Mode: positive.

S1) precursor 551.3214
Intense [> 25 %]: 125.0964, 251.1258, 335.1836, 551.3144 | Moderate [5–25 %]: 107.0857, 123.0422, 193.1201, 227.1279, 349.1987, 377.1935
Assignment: By mass alone: 125.0964 C8H13O+, 107.0857 C8H11+. Formula candidates: C28H48NaO9+, score 0.13. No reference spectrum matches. Retention 4.6 min.

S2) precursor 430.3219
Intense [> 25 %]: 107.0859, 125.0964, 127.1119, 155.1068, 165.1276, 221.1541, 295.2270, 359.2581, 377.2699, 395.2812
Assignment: By mass alone: 165.1276 C11H17O+, 155.1068 C9H15O2+, 127.1119 C8H15O+, 125.0964 C8H13O+, 107.0859 C8H11+. No formula scored well. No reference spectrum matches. Retention 4.4 min.

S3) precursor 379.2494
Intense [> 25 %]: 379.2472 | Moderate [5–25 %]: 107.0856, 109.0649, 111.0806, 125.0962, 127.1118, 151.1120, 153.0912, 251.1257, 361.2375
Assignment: Precursor loses H2O to 361.2375. Likely formula C22H34O5 ([M+H]+, ion C22H35O5+). Retention 4.4 min.

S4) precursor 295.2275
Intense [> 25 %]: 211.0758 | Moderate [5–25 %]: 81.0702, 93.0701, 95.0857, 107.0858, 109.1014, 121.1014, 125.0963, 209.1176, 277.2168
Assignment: Precursor loses H2O to 277.2168. Likely formula C18H30O3 ([M+H]+, ion C18H31O3+). Retention 4.6 min.

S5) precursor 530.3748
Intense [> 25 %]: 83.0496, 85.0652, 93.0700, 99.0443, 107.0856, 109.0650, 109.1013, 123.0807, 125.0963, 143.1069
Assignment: By mass alone: 143.1069 C8H15O2+, 125.0963 C8H13O+, 109.1013 C8H13+, 107.0856 C8H11+, 99.0443 C5H7O2+. No formula scored well. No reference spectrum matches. Retention 4.7 min.

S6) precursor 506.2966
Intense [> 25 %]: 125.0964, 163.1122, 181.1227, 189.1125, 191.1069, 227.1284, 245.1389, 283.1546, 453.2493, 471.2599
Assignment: Precursor loses H2O + NH3 to 471.2599. Tentative composition C24H44NO10+. Retention 4.4 min.

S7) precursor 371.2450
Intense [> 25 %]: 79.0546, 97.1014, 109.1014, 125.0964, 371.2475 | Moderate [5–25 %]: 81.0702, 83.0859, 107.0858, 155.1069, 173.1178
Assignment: Tentative composition C20H35O6+. This ion alone may not settle the call. Retention 4.4 min.

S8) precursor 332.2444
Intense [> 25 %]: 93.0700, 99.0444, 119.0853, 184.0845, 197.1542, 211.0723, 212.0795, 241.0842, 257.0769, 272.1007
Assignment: Tentative composition C17H34NO5+. This scan alone may not settle the call. Retention 4.3 min.

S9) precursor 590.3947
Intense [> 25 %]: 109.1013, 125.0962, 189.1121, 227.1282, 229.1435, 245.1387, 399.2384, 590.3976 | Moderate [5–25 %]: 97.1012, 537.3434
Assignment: By mass alone: 125.0962 C8H13O+, 109.1013 C8H13+, 97.1012 C7H13+. No formula scored well. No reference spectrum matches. Retention 4.5 min.

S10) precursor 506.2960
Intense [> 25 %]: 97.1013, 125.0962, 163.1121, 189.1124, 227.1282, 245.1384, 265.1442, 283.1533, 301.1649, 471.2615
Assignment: Tentative composition C24H44NO10+. Retention 4.2 min.

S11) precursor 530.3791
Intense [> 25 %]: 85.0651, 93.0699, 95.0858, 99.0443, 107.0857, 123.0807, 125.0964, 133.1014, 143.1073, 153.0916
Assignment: By mass alone: 143.1073 C8H15O2+, 125.0964 C8H13O+, 107.0857 C8H11+, 99.0443 C5H7O2+, 93.0699 C7H9+. No formula scored well. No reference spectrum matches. Retention 4.6 min.

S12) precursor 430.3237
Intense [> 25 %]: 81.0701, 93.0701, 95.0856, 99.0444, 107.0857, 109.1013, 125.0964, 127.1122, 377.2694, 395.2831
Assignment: By mass alone: 127.1122 C8H15O+, 125.0964 C8H13O+, 107.0857 C8H11+, 99.0444 C5H7O2+, 93.0701 C7H9+. No formula scored well. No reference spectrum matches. Retention 4.7 min.

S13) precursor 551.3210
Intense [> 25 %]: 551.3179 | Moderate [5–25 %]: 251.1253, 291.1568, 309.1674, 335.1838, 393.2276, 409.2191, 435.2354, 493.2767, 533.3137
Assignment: Tentative composition C28H48NaO9+. Retention 4.2 min.

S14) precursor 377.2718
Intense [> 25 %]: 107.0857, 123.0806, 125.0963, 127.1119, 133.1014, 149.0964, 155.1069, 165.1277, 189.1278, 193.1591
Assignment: By mass alone: 149.0964 C10H13O+, 127.1119 C8H15O+, 125.0963 C8H13O+, 123.0806 C8H11O+, 107.0857 C8H11+. Formula candidates: C20H41O4S+, score 0.86. Top candidate: [M+H]+ of C20H40O4S. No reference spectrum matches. Retention 4.5 min.

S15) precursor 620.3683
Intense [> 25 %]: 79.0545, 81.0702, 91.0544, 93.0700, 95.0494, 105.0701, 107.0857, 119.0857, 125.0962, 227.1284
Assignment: By mass alone: 95.0494 C6H7O+, 93.0700 C7H9+, 91.0544 C7H7+, 81.0702 C6H9+, 79.0545 C6H7+. Formula candidates: C29H55N3O9P+, score 0.13. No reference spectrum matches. Retention 4.7 min.

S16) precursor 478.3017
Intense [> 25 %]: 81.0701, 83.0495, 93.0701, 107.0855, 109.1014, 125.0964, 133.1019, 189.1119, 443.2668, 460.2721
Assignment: Tentative composition C23H44NO9+. Retention 4.4 min.

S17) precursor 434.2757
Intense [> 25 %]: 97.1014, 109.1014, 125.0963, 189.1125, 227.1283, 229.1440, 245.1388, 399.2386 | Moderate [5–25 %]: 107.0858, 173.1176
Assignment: Precursor loses H2O + NH3 to 399.2386. Likely formula C21H36O8 ([M+NH4]+, ion C21H40NO8+). Retention 4.7 min.

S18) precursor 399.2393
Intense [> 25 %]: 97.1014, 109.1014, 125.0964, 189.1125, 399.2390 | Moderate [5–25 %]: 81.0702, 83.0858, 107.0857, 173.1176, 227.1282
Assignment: Likely formula C21H34O7 ([M+H]+, ion C21H35O7+). Retention 4.6 min.

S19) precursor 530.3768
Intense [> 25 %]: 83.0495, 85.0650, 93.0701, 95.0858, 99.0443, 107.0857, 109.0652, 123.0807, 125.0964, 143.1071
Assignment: By mass alone: 143.1071 C8H15O2+, 125.0964 C8H13O+, 107.0857 C8H11+, 99.0443 C5H7O2+, 93.0701 C7H9+. Formula candidates: C32H53NO3P+, score 0.17. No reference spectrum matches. Retention 4.7 min.

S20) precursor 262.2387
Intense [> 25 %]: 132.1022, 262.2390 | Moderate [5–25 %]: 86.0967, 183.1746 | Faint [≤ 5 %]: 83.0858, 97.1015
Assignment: By mass alone: 132.1022 C6H14NO2+, 86.0967 C5H12N+. Formula candidates: C14H32NO3+, score 0.76. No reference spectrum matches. Retention 4.6 min.

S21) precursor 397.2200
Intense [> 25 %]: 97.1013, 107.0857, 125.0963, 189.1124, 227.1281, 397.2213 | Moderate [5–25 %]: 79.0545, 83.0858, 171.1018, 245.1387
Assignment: Tentative composition C19H34NaO7+. This ion alone may not settle the call. Retention 4.3 min.

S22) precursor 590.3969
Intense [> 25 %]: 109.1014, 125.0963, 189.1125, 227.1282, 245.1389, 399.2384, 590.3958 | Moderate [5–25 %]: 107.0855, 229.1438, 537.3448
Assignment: By mass alone: 125.0963 C8H13O+, 109.1014 C8H13+, 107.0855 C8H11+. No formula scored well. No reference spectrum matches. Retention 4.5 min.

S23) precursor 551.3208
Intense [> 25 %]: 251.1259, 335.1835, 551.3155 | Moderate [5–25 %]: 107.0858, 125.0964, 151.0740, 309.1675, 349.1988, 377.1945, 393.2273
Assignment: By mass alone: 125.0964 C8H13O+, 107.0858 C8H11+. Formula candidates: C28H48NaO9+, score 0.10. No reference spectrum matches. Retention 4.7 min.

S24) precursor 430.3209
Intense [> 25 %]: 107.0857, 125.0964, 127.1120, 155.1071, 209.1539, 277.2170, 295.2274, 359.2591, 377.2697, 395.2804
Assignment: By mass alone: 155.1071 C9H15O2+, 127.1120 C8H15O+, 125.0964 C8H13O+, 107.0857 C8H11+. No formula scored well. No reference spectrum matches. Retention 4.6 min.

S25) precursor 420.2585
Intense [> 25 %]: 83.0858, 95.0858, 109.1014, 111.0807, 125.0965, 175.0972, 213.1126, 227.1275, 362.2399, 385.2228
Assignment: Tentative composition C20H38NO8+. This scan alone may not settle the call. Retention 4.4 min.

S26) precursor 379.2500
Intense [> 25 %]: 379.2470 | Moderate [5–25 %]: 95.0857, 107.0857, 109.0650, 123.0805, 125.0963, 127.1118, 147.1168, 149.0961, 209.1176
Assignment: Likely formula C22H34O5 ([M+H]+, ion C22H35O5+). Retention 4.2 min.

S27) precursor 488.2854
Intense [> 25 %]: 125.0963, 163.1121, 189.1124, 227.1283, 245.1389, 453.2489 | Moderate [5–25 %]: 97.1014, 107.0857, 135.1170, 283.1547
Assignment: Precursor loses H2O + NH3 to 453.2489. By mass alone: 163.1121 C11H15O+, 135.1170 C10H15+, 125.0963 C8H13O+, 107.0857 C8H11+, 97.1014 C7H13+. Formula candidates: C24H42NO9+, score 0.44. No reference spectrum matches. Retention 4.7 min.

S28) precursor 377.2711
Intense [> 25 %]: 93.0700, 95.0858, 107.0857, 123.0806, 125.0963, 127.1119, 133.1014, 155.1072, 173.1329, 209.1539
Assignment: Tentative composition C23H37O4+. This scan alone may not settle the call. Retention 4.8 min.

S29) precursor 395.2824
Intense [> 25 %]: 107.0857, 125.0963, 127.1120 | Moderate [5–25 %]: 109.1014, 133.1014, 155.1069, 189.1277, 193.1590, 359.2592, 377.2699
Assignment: By mass alone: 155.1069 C9H15O2+, 133.1014 C10H13+, 127.1120 C8H15O+, 125.0963 C8H13O+, 107.0857 C8H11+. Formula candidates: C22H40N2O2P+, score 0.10; C20H43O5S+, score 0.08. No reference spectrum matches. Retention 4.6 min.

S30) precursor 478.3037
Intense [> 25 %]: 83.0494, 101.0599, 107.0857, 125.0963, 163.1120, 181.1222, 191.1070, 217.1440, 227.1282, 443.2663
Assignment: Precursor loses H2O + NH3 to 443.2663. Tentative composition C23H44NO9+. Retention 4.2 min.

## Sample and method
Study organism: Homo sapiens
Acquired on: Q Exactive
Setting: house
Material: surface swab
Extract: ethanol
Data set: Homechem LCMS data
Tags: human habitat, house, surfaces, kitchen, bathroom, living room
